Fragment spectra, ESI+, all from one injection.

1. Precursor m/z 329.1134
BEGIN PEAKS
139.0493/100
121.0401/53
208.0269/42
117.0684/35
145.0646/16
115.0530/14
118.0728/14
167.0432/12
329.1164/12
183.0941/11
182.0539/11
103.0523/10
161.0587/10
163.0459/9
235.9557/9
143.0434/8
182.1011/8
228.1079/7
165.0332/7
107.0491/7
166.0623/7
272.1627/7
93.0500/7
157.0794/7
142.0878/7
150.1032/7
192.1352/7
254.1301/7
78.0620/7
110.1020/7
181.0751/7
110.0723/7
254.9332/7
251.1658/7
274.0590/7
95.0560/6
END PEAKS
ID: Low-mass fragments fit 107.0491 C7H7O+. It comes off at 2.8 min.

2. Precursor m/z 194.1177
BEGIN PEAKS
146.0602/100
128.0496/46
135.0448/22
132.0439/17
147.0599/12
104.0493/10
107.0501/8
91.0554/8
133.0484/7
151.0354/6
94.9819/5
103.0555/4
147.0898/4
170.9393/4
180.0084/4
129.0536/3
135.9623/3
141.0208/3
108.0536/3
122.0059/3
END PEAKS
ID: Tentative composition C11H16NO2+. This spectrum alone may not be enough to confirm it. Confidence 0.82. It comes off at 2.4 min.
Peak assignments: m/z 104.0493 C7H6N+; m/z 107.0501 C7H7O+; m/z 128.0496 C9H6N+; m/z 132.0439 C8H6NO+; m/z 135.0448 C8H7O2+; m/z 146.0602 C9H8NO+

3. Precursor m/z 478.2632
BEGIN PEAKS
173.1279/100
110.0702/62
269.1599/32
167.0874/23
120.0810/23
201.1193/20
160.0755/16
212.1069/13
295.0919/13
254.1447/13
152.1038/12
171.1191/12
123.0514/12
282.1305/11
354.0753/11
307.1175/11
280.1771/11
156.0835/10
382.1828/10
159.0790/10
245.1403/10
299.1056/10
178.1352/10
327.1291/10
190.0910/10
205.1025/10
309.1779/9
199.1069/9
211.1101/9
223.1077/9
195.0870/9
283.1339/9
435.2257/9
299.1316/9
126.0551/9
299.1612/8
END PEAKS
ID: Low-mass fragments fit 126.0551 C6H8NO2+, 120.0810 C8H10N+. It comes off at 3.0 min.

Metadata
Organism: Mus musculus
Instrument: impact
Study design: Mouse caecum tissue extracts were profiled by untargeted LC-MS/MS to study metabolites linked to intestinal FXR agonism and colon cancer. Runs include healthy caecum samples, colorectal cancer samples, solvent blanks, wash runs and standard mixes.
Health: healthy
Extract: methanol-water (1:1)
Material: caecum tissue
Method: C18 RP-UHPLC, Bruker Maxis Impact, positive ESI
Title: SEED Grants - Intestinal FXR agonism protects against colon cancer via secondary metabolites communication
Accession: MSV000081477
